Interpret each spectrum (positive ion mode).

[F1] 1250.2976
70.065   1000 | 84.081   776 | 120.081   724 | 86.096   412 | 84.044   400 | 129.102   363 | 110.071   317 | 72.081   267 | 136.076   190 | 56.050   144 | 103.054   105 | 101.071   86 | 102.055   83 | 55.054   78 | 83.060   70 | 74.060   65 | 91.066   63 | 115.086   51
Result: Fragments with one fitting formula: 136.076 C8H10NO+, 129.102 C6H13N2O+, 120.081 C8H10N+, 115.086 C5H11N2O+, 110.071 C5H8N3+, 103.054 C8H7+, 102.055 C4H8NO2+, 101.071 C4H9N2O+, 86.096 C5H12N+, 84.081 C5H10N+, 84.044 C4H6NO+, 83.060 C4H7N2+, 74.060 C3H8NO+, 72.081 C4H10N+, 70.065 C4H8N+, 56.050 C3H6N+, 55.054 C4H7+. Possible markers: 136.076 (tyrosine immonium), 120.081 (phenylalanine immonium), 110.071 (histidine immonium). Retention time: 4.9 min.

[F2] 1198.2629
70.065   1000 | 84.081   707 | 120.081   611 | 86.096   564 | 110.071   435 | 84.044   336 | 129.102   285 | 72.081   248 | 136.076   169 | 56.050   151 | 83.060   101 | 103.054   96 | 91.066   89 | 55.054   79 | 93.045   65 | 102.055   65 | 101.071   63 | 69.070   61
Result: Fragments with one fitting formula: 136.076 C8H10NO+, 129.102 C6H13N2O+, 120.081 C8H10N+, 110.071 C5H8N3+, 103.054 C8H7+, 102.055 C4H8NO2+, 101.071 C4H9N2O+, 93.045 C5H5N2+, 86.096 C5H12N+, 84.081 C5H10N+, 84.044 C4H6NO+, 83.060 C4H7N2+, 72.081 C4H10N+, 70.065 C4H8N+, 69.070 C5H9+, 56.050 C3H6N+, 55.054 C4H7+. Possible markers: 136.076 (tyrosine immonium), 120.081 (phenylalanine immonium), 110.071 (histidine immonium). Retention time: 4.9 min.

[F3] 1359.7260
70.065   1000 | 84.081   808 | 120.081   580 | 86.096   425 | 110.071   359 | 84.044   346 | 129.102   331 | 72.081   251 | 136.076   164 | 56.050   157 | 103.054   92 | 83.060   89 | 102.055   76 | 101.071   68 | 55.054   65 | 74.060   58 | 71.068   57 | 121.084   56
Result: Fragments with one fitting formula: 136.076 C8H10NO+, 129.102 C6H13N2O+, 120.081 C8H10N+, 110.071 C5H8N3+, 103.054 C8H7+, 102.055 C4H8NO2+, 101.071 C4H9N2O+, 86.096 C5H12N+, 84.081 C5H10N+, 84.044 C4H6NO+, 83.060 C4H7N2+, 74.060 C3H8NO+, 72.081 C4H10N+, 70.065 C4H8N+, 56.050 C3H6N+, 55.054 C4H7+. Possible markers: 136.076 (tyrosine immonium), 120.081 (phenylalanine immonium), 110.071 (histidine immonium). Retention time: 4.9 min.

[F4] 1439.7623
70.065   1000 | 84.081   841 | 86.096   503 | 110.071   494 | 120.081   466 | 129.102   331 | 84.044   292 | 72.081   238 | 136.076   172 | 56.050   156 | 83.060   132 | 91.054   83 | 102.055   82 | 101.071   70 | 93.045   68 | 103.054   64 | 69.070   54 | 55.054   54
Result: Fragments with one fitting formula: 136.076 C8H10NO+, 129.102 C6H13N2O+, 120.081 C8H10N+, 110.071 C5H8N3+, 103.054 C8H7+, 102.055 C4H8NO2+, 101.071 C4H9N2O+, 93.045 C5H5N2+, 91.054 C7H7+, 86.096 C5H12N+, 84.081 C5H10N+, 84.044 C4H6NO+, 83.060 C4H7N2+, 72.081 C4H10N+, 70.065 C4H8N+, 69.070 C5H9+, 56.050 C3H6N+, 55.054 C4H7+. Possible markers: 136.076 (tyrosine immonium), 120.081 (phenylalanine immonium), 110.071 (histidine immonium). Retention time: 4.9 min.

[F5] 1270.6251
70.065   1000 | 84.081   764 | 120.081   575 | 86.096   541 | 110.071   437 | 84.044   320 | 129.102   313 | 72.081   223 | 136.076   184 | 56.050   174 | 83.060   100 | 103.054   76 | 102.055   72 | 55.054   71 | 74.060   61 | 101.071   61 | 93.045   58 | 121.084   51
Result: Fragments with one fitting formula: 136.076 C8H10NO+, 129.102 C6H13N2O+, 120.081 C8H10N+, 110.071 C5H8N3+, 103.054 C8H7+, 102.055 C4H8NO2+, 101.071 C4H9N2O+, 93.045 C5H5N2+, 86.096 C5H12N+, 84.081 C5H10N+, 84.044 C4H6NO+, 83.060 C4H7N2+, 74.060 C3H8NO+, 72.081 C4H10N+, 70.065 C4H8N+, 56.050 C3H6N+, 55.054 C4H7+. Possible markers: 136.076 (tyrosine immonium), 120.081 (phenylalanine immonium), 110.071 (histidine immonium). Retention time: 4.9 min.

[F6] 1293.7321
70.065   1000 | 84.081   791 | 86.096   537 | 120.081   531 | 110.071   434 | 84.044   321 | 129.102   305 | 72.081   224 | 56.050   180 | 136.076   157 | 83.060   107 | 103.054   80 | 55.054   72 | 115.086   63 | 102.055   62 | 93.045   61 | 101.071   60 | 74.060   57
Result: Fragments with one fitting formula: 136.076 C8H10NO+, 129.102 C6H13N2O+, 120.081 C8H10N+, 115.086 C5H11N2O+, 110.071 C5H8N3+, 103.054 C8H7+, 102.055 C4H8NO2+, 101.071 C4H9N2O+, 93.045 C5H5N2+, 86.096 C5H12N+, 84.081 C5H10N+, 84.044 C4H6NO+, 83.060 C4H7N2+, 74.060 C3H8NO+, 72.081 C4H10N+, 70.065 C4H8N+, 56.050 C3H6N+, 55.054 C4H7+. Possible markers: 136.076 (tyrosine immonium), 120.081 (phenylalanine immonium), 110.071 (histidine immonium). Retention time: 4.9 min.

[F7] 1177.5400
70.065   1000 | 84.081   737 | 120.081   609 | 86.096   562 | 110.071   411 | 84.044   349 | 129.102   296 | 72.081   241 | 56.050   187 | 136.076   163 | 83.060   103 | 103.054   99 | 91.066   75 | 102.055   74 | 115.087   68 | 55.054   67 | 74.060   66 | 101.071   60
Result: Fragments with one fitting formula: 136.076 C8H10NO+, 129.102 C6H13N2O+, 120.081 C8H10N+, 115.087 C5H11N2O+, 110.071 C5H8N3+, 103.054 C8H7+, 102.055 C4H8NO2+, 101.071 C4H9N2O+, 86.096 C5H12N+, 84.081 C5H10N+, 84.044 C4H6NO+, 83.060 C4H7N2+, 74.060 C3H8NO+, 72.081 C4H10N+, 70.065 C4H8N+, 56.050 C3H6N+, 55.054 C4H7+. Possible markers: 136.076 (tyrosine immonium), 120.081 (phenylalanine immonium), 110.071 (histidine immonium). Retention time: 4.9 min.

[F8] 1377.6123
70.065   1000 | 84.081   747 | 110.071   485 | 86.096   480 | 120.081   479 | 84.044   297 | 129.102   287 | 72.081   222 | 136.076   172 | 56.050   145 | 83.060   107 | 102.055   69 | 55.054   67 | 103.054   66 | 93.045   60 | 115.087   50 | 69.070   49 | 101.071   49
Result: Fragments with one fitting formula: 136.076 C8H10NO+, 129.102 C6H13N2O+, 120.081 C8H10N+, 110.071 C5H8N3+, 103.054 C8H7+, 102.055 C4H8NO2+, 93.045 C5H5N2+, 86.096 C5H12N+, 84.081 C5H10N+, 84.044 C4H6NO+, 83.060 C4H7N2+, 72.081 C4H10N+, 70.065 C4H8N+, 56.050 C3H6N+, 55.054 C4H7+. Possible markers: 136.076 (tyrosine immonium), 120.081 (phenylalanine immonium), 110.071 (histidine immonium). Retention time: 4.9 min.

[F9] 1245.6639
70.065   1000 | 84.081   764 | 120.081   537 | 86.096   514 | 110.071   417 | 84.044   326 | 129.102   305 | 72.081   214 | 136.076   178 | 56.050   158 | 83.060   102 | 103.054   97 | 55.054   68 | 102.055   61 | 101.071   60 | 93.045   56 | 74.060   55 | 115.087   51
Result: Fragments with one fitting formula: 136.076 C8H10NO+, 129.102 C6H13N2O+, 120.081 C8H10N+, 115.087 C5H11N2O+, 110.071 C5H8N3+, 103.054 C8H7+, 102.055 C4H8NO2+, 101.071 C4H9N2O+, 93.045 C5H5N2+, 86.096 C5H12N+, 84.081 C5H10N+, 84.044 C4H6NO+, 83.060 C4H7N2+, 74.060 C3H8NO+, 72.081 C4H10N+, 70.065 C4H8N+, 56.050 C3H6N+, 55.054 C4H7+. Possible markers: 136.076 (tyrosine immonium), 120.081 (phenylalanine immonium), 110.071 (histidine immonium). Retention time: 4.8 min.

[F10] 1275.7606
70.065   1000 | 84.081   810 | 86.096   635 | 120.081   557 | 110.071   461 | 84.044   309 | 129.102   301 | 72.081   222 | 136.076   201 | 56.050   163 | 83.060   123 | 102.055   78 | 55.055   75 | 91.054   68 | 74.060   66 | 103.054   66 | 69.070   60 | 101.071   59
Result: Fragments with one fitting formula: 136.076 C8H10NO+, 129.102 C6H13N2O+, 120.081 C8H10N+, 110.071 C5H8N3+, 103.054 C8H7+, 102.055 C4H8NO2+, 101.071 C4H9N2O+, 91.054 C7H7+, 86.096 C5H12N+, 84.081 C5H10N+, 84.044 C4H6NO+, 83.060 C4H7N2+, 74.060 C3H8NO+, 72.081 C4H10N+, 70.065 C4H8N+, 69.070 C5H9+, 56.050 C3H6N+, 55.055 C4H7+. Possible markers: 136.076 (tyrosine immonium), 120.081 (phenylalanine immonium), 110.071 (histidine immonium). Retention time: 4.9 min.

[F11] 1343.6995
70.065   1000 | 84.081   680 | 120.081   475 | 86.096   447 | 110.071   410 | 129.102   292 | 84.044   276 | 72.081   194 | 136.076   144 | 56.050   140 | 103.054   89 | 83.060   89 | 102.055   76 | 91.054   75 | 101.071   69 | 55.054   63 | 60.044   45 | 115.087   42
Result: Fragments with one fitting formula: 136.076 C8H10NO+, 129.102 C6H13N2O+, 120.081 C8H10N+, 110.071 C5H8N3+, 103.054 C8H7+, 102.055 C4H8NO2+, 101.071 C4H9N2O+, 91.054 C7H7+, 86.096 C5H12N+, 84.081 C5H10N+, 84.044 C4H6NO+, 83.060 C4H7N2+, 72.081 C4H10N+, 70.065 C4H8N+, 56.050 C3H6N+, 55.054 C4H7+. Possible markers: 120.081 (phenylalanine immonium), 110.071 (histidine immonium), 86.096 (leucine or isoleucine immonium). Retention time: 4.9 min.

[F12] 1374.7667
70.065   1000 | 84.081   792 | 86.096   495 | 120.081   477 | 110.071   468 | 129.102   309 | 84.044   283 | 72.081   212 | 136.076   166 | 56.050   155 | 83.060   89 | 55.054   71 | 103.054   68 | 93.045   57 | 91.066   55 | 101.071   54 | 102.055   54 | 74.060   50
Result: Fragments with one fitting formula: 136.076 C8H10NO+, 129.102 C6H13N2O+, 120.081 C8H10N+, 110.071 C5H8N3+, 103.054 C8H7+, 102.055 C4H8NO2+, 101.071 C4H9N2O+, 93.045 C5H5N2+, 86.096 C5H12N+, 84.081 C5H10N+, 84.044 C4H6NO+, 83.060 C4H7N2+, 72.081 C4H10N+, 70.065 C4H8N+, 56.050 C3H6N+, 55.054 C4H7+. Possible markers: 136.076 (tyrosine immonium), 120.081 (phenylalanine immonium), 110.071 (histidine immonium). Retention time: 4.9 min.

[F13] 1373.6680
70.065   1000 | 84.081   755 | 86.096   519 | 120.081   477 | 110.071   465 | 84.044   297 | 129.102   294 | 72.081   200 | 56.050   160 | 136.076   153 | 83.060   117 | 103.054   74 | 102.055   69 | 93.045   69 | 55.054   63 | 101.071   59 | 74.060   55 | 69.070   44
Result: Fragments with one fitting formula: 136.076 C8H10NO+, 129.102 C6H13N2O+, 120.081 C8H10N+, 110.071 C5H8N3+, 103.054 C8H7+, 102.055 C4H8NO2+, 101.071 C4H9N2O+, 93.045 C5H5N2+, 86.096 C5H12N+, 84.081 C5H10N+, 84.044 C4H6NO+, 83.060 C4H7N2+, 74.060 C3H8NO+, 72.081 C4H10N+, 70.065 C4H8N+, 56.050 C3H6N+, 55.054 C4H7+. Possible markers: 136.076 (tyrosine immonium), 120.081 (phenylalanine immonium), 110.071 (histidine immonium). Retention time: 4.9 min.

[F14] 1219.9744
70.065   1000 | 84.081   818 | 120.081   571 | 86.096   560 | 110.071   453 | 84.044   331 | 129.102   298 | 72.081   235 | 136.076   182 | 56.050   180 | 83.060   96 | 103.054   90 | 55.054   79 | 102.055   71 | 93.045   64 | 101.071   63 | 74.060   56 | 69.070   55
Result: Fragments with one fitting formula: 136.076 C8H10NO+, 129.102 C6H13N2O+, 120.081 C8H10N+, 110.071 C5H8N3+, 103.054 C8H7+, 102.055 C4H8NO2+, 101.071 C4H9N2O+, 93.045 C5H5N2+, 86.096 C5H12N+, 84.081 C5H10N+, 84.044 C4H6NO+, 83.060 C4H7N2+, 74.060 C3H8NO+, 72.081 C4H10N+, 70.065 C4H8N+, 69.070 C5H9+, 56.050 C3H6N+, 55.054 C4H7+. Possible markers: 136.076 (tyrosine immonium), 120.081 (phenylalanine immonium), 110.071 (histidine immonium). Retention time: 4.8 min.

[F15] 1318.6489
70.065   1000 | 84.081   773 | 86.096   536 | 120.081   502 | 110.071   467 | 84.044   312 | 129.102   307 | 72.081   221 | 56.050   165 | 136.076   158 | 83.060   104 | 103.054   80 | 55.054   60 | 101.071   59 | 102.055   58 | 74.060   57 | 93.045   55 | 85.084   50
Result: Fragments with one fitting formula: 136.076 C8H10NO+, 129.102 C6H13N2O+, 120.081 C8H10N+, 110.071 C5H8N3+, 103.054 C8H7+, 102.055 C4H8NO2+, 101.071 C4H9N2O+, 93.045 C5H5N2+, 86.096 C5H12N+, 84.081 C5H10N+, 84.044 C4H6NO+, 83.060 C4H7N2+, 74.060 C3H8NO+, 72.081 C4H10N+, 70.065 C4H8N+, 56.050 C3H6N+, 55.054 C4H7+. Possible markers: 136.076 (tyrosine immonium), 120.081 (phenylalanine immonium), 110.071 (histidine immonium). Retention time: 4.9 min.

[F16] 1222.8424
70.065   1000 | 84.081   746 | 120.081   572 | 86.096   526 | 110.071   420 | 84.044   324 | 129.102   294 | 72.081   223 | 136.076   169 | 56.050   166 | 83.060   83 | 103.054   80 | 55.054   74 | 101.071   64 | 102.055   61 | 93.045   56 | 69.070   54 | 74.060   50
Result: Fragments with one fitting formula: 136.076 C8H10NO+, 129.102 C6H13N2O+, 120.081 C8H10N+, 110.071 C5H8N3+, 103.054 C8H7+, 102.055 C4H8NO2+, 101.071 C4H9N2O+, 93.045 C5H5N2+, 86.096 C5H12N+, 84.081 C5H10N+, 84.044 C4H6NO+, 83.060 C4H7N2+, 72.081 C4H10N+, 70.065 C4H8N+, 69.070 C5H9+, 56.050 C3H6N+, 55.054 C4H7+. Possible markers: 136.076 (tyrosine immonium), 120.081 (phenylalanine immonium), 110.071 (histidine immonium). Retention time: 4.8 min.

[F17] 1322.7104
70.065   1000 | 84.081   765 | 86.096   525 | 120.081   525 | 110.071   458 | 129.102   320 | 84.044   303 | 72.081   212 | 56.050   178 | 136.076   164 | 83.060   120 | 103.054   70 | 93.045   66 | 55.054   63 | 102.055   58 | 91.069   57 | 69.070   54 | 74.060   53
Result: Fragments with one fitting formula: 136.076 C8H10NO+, 129.102 C6H13N2O+, 120.081 C8H10N+, 110.071 C5H8N3+, 103.054 C8H7+, 102.055 C4H8NO2+, 93.045 C5H5N2+, 86.096 C5H12N+, 84.081 C5H10N+, 84.044 C4H6NO+, 83.060 C4H7N2+, 74.060 C3H8NO+, 72.081 C4H10N+, 70.065 C4H8N+, 69.070 C5H9+, 56.050 C3H6N+, 55.054 C4H7+. Possible markers: 136.076 (tyrosine immonium), 120.081 (phenylalanine immonium), 110.071 (histidine immonium). Retention time: 4.9 min.

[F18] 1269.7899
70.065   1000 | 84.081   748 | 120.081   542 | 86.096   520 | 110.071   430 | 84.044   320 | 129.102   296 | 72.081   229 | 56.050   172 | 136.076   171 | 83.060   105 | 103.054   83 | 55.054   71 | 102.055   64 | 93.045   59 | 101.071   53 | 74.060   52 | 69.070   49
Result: Fragments with one fitting formula: 136.076 C8H10NO+, 129.102 C6H13N2O+, 120.081 C8H10N+, 110.071 C5H8N3+, 103.054 C8H7+, 102.055 C4H8NO2+, 101.071 C4H9N2O+, 93.045 C5H5N2+, 86.096 C5H12N+, 84.081 C5H10N+, 84.044 C4H6NO+, 83.060 C4H7N2+, 74.060 C3H8NO+, 72.081 C4H10N+, 70.065 C4H8N+, 56.050 C3H6N+, 55.054 C4H7+. Possible markers: 136.076 (tyrosine immonium), 120.081 (phenylalanine immonium), 110.071 (histidine immonium). Retention time: 4.8 min.

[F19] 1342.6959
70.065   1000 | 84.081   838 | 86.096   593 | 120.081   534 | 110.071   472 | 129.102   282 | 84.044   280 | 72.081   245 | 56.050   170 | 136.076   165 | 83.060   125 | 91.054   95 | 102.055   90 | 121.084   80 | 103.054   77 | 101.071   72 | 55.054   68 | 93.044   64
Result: Fragments with one fitting formula: 136.076 C8H10NO+, 129.102 C6H13N2O+, 120.081 C8H10N+, 110.071 C5H8N3+, 103.054 C8H7+, 102.055 C4H8NO2+, 101.071 C4H9N2O+, 93.044 C5H5N2+, 91.054 C7H7+, 86.096 C5H12N+, 84.081 C5H10N+, 84.044 C4H6NO+, 83.060 C4H7N2+, 72.081 C4H10N+, 70.065 C4H8N+, 56.050 C3H6N+, 55.054 C4H7+. Possible markers: 136.076 (tyrosine immonium), 120.081 (phenylalanine immonium), 110.071 (histidine immonium). Retention time: 4.9 min.

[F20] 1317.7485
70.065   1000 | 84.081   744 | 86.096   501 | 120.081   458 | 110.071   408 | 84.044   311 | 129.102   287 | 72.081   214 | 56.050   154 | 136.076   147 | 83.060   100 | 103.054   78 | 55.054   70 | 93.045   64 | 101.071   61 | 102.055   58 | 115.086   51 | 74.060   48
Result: Ion C66H101N12O16+, likely [2M+H]+ of C33H50N6O8; structure open. This ion alone may not settle the call. Estimated probability 0.74. Retention time: 4.8 min.
Annotated peaks: 55.054: C4H7+ | 56.050: C3H6N+ | 70.065: C4H8N+ | 72.081: C4H10N+ | 74.060: C3H8NO+ | 83.060: C4H7N2+ | 84.044: C4H6NO+ | 84.081: C5H10N+ | 86.096: C5H12N+ | 93.045: C5H5N2+ | 101.071: C4H9N2O+ | 102.055: C4H8NO2+ | 103.054: C8H7+ | 110.071: C5H8N3+ | 115.086: C5H11N2O+ | 120.081: C8H10N+ | 129.102: C6H13N2O+ | 136.076: C8H10NO+

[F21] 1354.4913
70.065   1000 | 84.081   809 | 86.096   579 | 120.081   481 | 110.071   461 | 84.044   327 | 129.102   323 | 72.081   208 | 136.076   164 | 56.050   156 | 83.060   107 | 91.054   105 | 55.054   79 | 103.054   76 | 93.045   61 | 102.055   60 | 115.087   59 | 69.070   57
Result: Fragments with one fitting formula: 136.076 C8H10NO+, 129.102 C6H13N2O+, 120.081 C8H10N+, 115.087 C5H11N2O+, 110.071 C5H8N3+, 103.054 C8H7+, 102.055 C4H8NO2+, 93.045 C5H5N2+, 91.054 C7H7+, 86.096 C5H12N+, 84.081 C5H10N+, 84.044 C4H6NO+, 83.060 C4H7N2+, 72.081 C4H10N+, 70.065 C4H8N+, 69.070 C5H9+, 56.050 C3H6N+, 55.054 C4H7+. Possible markers: 136.076 (tyrosine immonium), 120.081 (phenylalanine immonium), 110.071 (histidine immonium). Retention time: 4.8 min.

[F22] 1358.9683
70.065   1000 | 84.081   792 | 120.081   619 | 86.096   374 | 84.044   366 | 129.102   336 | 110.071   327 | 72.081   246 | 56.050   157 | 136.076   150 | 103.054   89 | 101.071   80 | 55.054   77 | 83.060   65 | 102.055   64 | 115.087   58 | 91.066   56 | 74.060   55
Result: Fragments with one fitting formula: 136.076 C8H10NO+, 129.102 C6H13N2O+, 120.081 C8H10N+, 115.087 C5H11N2O+, 110.071 C5H8N3+, 103.054 C8H7+, 102.055 C4H8NO2+, 101.071 C4H9N2O+, 86.096 C5H12N+, 84.081 C5H10N+, 84.044 C4H6NO+, 83.060 C4H7N2+, 74.060 C3H8NO+, 72.081 C4H10N+, 70.065 C4H8N+, 56.050 C3H6N+, 55.054 C4H7+. Possible markers: 136.076 (tyrosine immonium), 120.081 (phenylalanine immonium), 110.071 (histidine immonium). Retention time: 4.9 min.

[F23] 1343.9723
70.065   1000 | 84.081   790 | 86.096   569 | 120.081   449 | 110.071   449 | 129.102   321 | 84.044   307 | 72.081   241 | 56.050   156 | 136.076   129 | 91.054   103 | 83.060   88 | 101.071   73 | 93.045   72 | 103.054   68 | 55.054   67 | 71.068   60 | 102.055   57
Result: Fragments with one fitting formula: 136.076 C8H10NO+, 129.102 C6H13N2O+, 120.081 C8H10N+, 110.071 C5H8N3+, 103.054 C8H7+, 102.055 C4H8NO2+, 101.071 C4H9N2O+, 93.045 C5H5N2+, 91.054 C7H7+, 86.096 C5H12N+, 84.081 C5H10N+, 84.044 C4H6NO+, 83.060 C4H7N2+, 72.081 C4H10N+, 70.065 C4H8N+, 56.050 C3H6N+, 55.054 C4H7+. Possible markers: 120.081 (phenylalanine immonium), 110.071 (histidine immonium), 86.096 (leucine or isoleucine immonium). Retention time: 4.8 min.

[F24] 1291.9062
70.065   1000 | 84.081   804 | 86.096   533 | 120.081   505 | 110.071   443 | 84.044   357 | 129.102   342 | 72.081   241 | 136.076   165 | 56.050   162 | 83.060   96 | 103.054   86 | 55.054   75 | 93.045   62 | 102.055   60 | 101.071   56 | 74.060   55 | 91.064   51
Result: Fragments with one fitting formula: 136.076 C8H10NO+, 129.102 C6H13N2O+, 120.081 C8H10N+, 110.071 C5H8N3+, 103.054 C8H7+, 102.055 C4H8NO2+, 101.071 C4H9N2O+, 93.045 C5H5N2+, 86.096 C5H12N+, 84.081 C5H10N+, 84.044 C4H6NO+, 83.060 C4H7N2+, 74.060 C3H8NO+, 72.081 C4H10N+, 70.065 C4H8N+, 56.050 C3H6N+, 55.054 C4H7+. Possible markers: 136.076 (tyrosine immonium), 120.081 (phenylalanine immonium), 110.071 (histidine immonium). Retention time: 4.9 min.

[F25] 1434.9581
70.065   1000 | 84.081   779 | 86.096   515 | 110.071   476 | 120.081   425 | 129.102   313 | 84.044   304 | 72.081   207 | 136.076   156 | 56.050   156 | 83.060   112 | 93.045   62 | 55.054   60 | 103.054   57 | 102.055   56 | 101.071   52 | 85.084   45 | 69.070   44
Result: Fragments with one fitting formula: 136.076 C8H10NO+, 129.102 C6H13N2O+, 120.081 C8H10N+, 110.071 C5H8N3+, 103.054 C8H7+, 102.055 C4H8NO2+, 101.071 C4H9N2O+, 93.045 C5H5N2+, 86.096 C5H12N+, 84.081 C5H10N+, 84.044 C4H6NO+, 83.060 C4H7N2+, 72.081 C4H10N+, 70.065 C4H8N+, 56.050 C3H6N+, 55.054 C4H7+. Possible markers: 136.076 (tyrosine immonium), 120.081 (phenylalanine immonium), 110.071 (histidine immonium). Retention time: 4.8 min.

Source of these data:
Organism: Mus musculus
Instrument: Q Exactive
Extract: 70% methanol
Material: blood serum
Study: BAAT knockout mouse metabolome
